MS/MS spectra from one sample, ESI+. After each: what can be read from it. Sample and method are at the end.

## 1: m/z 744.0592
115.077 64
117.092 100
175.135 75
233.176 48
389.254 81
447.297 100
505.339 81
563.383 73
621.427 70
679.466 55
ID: No annotation. Retention 566 s.

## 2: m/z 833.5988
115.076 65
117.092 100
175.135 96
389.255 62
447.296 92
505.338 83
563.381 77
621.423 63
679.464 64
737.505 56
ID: Unknown. Retention 601 s.

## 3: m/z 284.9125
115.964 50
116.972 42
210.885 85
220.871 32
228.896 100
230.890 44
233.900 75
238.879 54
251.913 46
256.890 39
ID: Likely inorganic or metal-containing ion. Retention 646 s.

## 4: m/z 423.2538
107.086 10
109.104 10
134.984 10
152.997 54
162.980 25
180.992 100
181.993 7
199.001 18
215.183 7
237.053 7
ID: C20H40O7P+; most likely C20H39O7P as [M+H]+. No structure assigned. This scan alone may not settle the call. Retention 609 s.
Peak formulas, by exact mass: 237.053: C8H14O6P+ (loss of C12H26O); 180.992: C4H6O6P+; 162.980: C4H4O5P+; 152.997: C3H6O5P+; 134.984: C3H4O4P+; 107.086: C8H11+
Possible structures for C20H39O7P [M+H]+ (probability): dibutyl 2-dibutoxyphosphorylbutanedioate, CCCCOC(=O)CC(C(=O)OCCCC)P(=O)(OCCCC)OCCCC: 0.30; (1,4-dioctoxy-1,4-dioxobutan-2-yl)phosphonic acid, CCCCCCCCOC(=O)CC(C(=O)OCCCCCCCC)P(=O)(O)O: 0.11; something else: 0.59

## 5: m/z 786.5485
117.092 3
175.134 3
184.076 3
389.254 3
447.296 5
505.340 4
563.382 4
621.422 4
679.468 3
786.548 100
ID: Ion formula probably C44H78NNaO7P+. This ion alone may not settle the call. Retention 575 s.
Peak formulas, by exact mass: 786.548: C44H78NNaO7P+ precursor; 184.076: C12H10NO+; 175.134: C9H19O3+; 117.092: C6H13O2+

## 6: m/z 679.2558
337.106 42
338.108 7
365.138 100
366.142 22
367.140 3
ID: Candidate ion formulas, none certain: C40H39O10+, score 0.13; C33H43O15+, score 0.09. Retention 615 s.

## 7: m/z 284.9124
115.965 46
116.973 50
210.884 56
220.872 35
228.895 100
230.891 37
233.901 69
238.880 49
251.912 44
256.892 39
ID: Likely inorganic or metal-containing ion. Retention 647 s.

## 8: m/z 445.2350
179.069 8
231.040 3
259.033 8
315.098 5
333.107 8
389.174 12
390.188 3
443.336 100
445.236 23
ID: Ion formula probably C20H39NaO7P+. Some main peaks are unassigned, so the spectrum may be mixed. Retention 645 s.

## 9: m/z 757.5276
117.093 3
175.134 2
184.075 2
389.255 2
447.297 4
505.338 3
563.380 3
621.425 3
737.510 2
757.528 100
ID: Ion formula probably C42H75N2NaO6P+. This ion alone may not settle the call. Retention 564 s.
Peak formulas, by exact mass: 757.528: C42H75N2NaO6P+ precursor; 117.093: C6H13O2+

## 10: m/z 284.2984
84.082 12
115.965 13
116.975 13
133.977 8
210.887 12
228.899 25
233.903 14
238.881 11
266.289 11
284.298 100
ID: Likely inorganic or metal-containing ion. Retention 556 s.

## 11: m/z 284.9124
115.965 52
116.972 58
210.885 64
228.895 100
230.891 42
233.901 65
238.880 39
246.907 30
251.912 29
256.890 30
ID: Likely inorganic or metal-containing ion. Retention 644 s.

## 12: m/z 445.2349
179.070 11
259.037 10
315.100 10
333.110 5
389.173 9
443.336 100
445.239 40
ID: Ion formula probably C20H39NaO7P+. Some main peaks are unassigned, so the spectrum may be mixed. Retention 610 s.

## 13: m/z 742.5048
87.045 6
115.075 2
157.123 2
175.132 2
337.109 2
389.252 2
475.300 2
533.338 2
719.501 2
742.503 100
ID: By mass alone: 87.045 C4H7O2+. Candidate ion formulas, none certain: C40H73NO9P+, score 0.23. Retention 574 s.

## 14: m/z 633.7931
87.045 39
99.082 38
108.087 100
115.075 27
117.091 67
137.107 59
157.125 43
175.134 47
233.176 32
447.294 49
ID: By mass alone: 99.082 C6H11O+, 87.045 C4H7O2+. Retention 654 s.

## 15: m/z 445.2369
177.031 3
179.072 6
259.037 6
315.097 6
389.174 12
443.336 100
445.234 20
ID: Ion formula probably C20H39NaO7P+. This scan alone may not settle the call. Some main peaks are unassigned, so the spectrum may be mixed. Retention 648 s.

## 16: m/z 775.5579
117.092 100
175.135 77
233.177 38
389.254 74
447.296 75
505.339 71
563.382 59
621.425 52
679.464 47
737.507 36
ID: No confident match or formula. Retention 576 s.

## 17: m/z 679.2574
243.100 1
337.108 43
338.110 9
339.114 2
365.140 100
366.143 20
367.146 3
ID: Candidate ion formulas, none certain: C33H43O15+, score 0.32; C31H44NaO15+, score 0.09; C28H43N2O17+, score 0.09. Retention 582 s.

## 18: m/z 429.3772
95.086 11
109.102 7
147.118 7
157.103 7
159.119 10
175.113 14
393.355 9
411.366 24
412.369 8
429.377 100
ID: Tentatively CCC(CCC(C)C1CCC2C3C(=O)C=C4CC(O)CCC4(C)C3CCC12C)C(C)C or a related isomer (C29H48O2, [M+H]+). Retention 566 s.
Peak formulas, by exact mass: 429.377: C29H49O2+ precursor; 411.366: C29H47O+ (loss of H2O); 393.355: C29H45+ (loss of 2 H2O); 175.113: C12H15O+; 159.119: C12H15+; 157.103: C12H13+; 147.118: C11H15+; 109.102: C8H13+; 95.086: C7H11+
Possible structures for C29H48O2 [M+H]+ (probability): CCC(CCC(C)C1CCC2C3C(=O)C=C4CC(O)CCC4(C)C3CCC12C)C(C)C: 0.35; CCC(CCC(C)C1CCC2C3C(C=O)=C4CC(O)CCC4(C)C3CCC12C)C(C)C: 0.07; Stigmastane-3,6-dione, CCC(CCC(C)C1CCC2C3CC(=O)C4CC(=O)CCC4(C)C3CCC12C)C(C)C: 0.05; something else: 0.53

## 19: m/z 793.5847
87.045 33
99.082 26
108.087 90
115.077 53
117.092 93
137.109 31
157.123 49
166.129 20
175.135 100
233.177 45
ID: By mass alone: 137.109 C8H13N2+, 87.045 C4H7O2+. Retention 588 s.

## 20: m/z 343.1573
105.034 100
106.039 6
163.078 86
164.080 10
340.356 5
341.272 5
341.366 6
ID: Tentatively Di(propylene glycol) dibenzoate, CC(COCC(C)OC(=O)c1ccccc1)OC(=O)c1ccccc1 or a related isomer (C20H22O5, [M+H]+). This scan alone may not settle the call. Retention 589 s.
Peak formulas, by exact mass: 105.034: C7H5O+
Possible structures for C20H22O5 [M+H]+ (probability): Di(propylene glycol) dibenzoate, CC(COCC(C)OC(=O)c1ccccc1)OC(=O)c1ccccc1: 0.33; 3-(3-benzoyloxypropoxy)propyl benzoate, O=C(OCCCOCCCOC(=O)c1ccccc1)c1ccccc1: 0.15; 2-(2-benzoyloxypropoxy)propyl benzoate, CC(COC(=O)c1ccccc1)OCC(C)OC(=O)c1ccccc1: 0.09; 3-(2-benzoyloxypropoxy)propyl benzoate, CC(COCCCOC(=O)c1ccccc1)OC(=O)c1ccccc1: 0.04; something else: 0.39

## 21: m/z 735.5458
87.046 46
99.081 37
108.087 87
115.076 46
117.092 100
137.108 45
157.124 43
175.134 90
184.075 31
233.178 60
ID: Ion formula probably C42H76N2O6P+. This scan alone may not settle the call. Retention 563 s.
Peak formulas, by exact mass: 157.124: C9H17O2+; 117.092: C6H13O2+; 115.076: C6H11O2+; 99.081: C6H11O+; 87.046: C4H7O2+

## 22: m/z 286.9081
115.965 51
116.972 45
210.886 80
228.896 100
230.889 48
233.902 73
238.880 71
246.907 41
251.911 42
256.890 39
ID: Likely inorganic or metal-containing ion. Retention 653 s.

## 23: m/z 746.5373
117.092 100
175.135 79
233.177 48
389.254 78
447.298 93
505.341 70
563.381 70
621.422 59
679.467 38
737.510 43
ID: Candidate ion formulas, none certain: C40H76NO11+, score 0.08. Retention 565 s.

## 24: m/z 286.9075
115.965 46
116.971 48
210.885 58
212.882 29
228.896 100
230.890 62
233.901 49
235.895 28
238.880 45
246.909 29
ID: Likely inorganic or metal-containing ion. Retention 646 s.

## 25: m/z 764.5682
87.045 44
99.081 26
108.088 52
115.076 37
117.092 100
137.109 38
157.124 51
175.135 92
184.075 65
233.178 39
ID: By mass alone: 137.109 C8H13N2+, 87.045 C4H7O2+. Retention 575 s.

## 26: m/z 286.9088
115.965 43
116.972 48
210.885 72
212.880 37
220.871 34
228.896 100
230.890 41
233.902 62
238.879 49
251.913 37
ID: Likely inorganic or metal-containing ion. Retention 632 s.

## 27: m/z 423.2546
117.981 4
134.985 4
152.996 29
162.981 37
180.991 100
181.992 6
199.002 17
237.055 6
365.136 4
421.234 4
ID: C20H40O7P+; most likely C20H39O7P as [M+H]+. No structure assigned. This scan alone may not settle the call. Retention 619 s.
Peak formulas, by exact mass: 180.991: C4H6O6P+; 162.981: C4H4O5P+; 152.996: C3H6O5P+
Possible structures for C20H39O7P [M+H]+ (probability): dibutyl 2-dibutoxyphosphorylbutanedioate, CCCCOC(=O)CC(C(=O)OCCCC)P(=O)(OCCCC)OCCCC: 0.30; (1,4-dioctoxy-1,4-dioxobutan-2-yl)phosphonic acid, CCCCCCCCOC(=O)CC(C(=O)OCCCCCCCC)P(=O)(O)O: 0.11; something else: 0.59

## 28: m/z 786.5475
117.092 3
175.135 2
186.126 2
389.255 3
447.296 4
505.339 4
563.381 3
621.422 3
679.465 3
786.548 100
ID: Ion formula probably C44H78NNaO7P+. This ion alone may not settle the call. Retention 579 s.
Peak formulas, by exact mass: 786.548: C44H78NNaO7P+ precursor; 117.092: C6H13O2+

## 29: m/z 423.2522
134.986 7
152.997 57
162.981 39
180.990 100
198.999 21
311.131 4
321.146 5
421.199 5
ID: [M+H]+ of C20H39O7P; best candidate, uncertain: dibutyl 2-dibutoxyphosphorylbutanedioate, CCCCOC(=O)CC(C(=O)OCCCC)P(=O)(OCCCC)OCCCC. This scan alone may not settle the call. Retention 650 s.
Peak formulas, by exact mass: 321.146: C14H26O6P+ (loss of C6H14O); 198.999: C4H8O7P+; 180.990: C4H6O6P+; 152.997: C3H6O5P+; 134.986: C3H4O4P+
Possible structures for C20H39O7P [M+H]+ (probability): dibutyl 2-dibutoxyphosphorylbutanedioate, CCCCOC(=O)CC(C(=O)OCCCC)P(=O)(OCCCC)OCCCC: 0.57; something else: 0.43

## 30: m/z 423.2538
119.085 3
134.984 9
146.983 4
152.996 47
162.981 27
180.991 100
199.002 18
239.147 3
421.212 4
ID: C20H40O7P+; most likely C20H39O7P as [M+H]+. No structure assigned. This scan alone may not settle the call. Retention 620 s.
Peak formulas, by exact mass: 180.991: C4H6O6P+; 162.981: C4H4O5P+; 152.996: C3H6O5P+; 146.983: C4H4O4P+; 134.984: C3H4O4P+
Possible structures for C20H39O7P [M+H]+ (probability): dibutyl 2-dibutoxyphosphorylbutanedioate, CCCCOC(=O)CC(C(=O)OCCCC)P(=O)(OCCCC)OCCCC: 0.30; (1,4-dioctoxy-1,4-dioxobutan-2-yl)phosphonic acid, CCCCCCCCOC(=O)CC(C(=O)OCCCCCCCC)P(=O)(O)O: 0.11; something else: 0.59

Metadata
Source: Homo sapiens
Mass spectrometer: maXis
Preparation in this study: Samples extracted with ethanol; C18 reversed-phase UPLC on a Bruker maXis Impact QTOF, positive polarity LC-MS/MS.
Clinical group: healthy late preterm infant
Method: C18 RP-UPLC maXis Impact positive mode
Material: oral cavity swab
Tags: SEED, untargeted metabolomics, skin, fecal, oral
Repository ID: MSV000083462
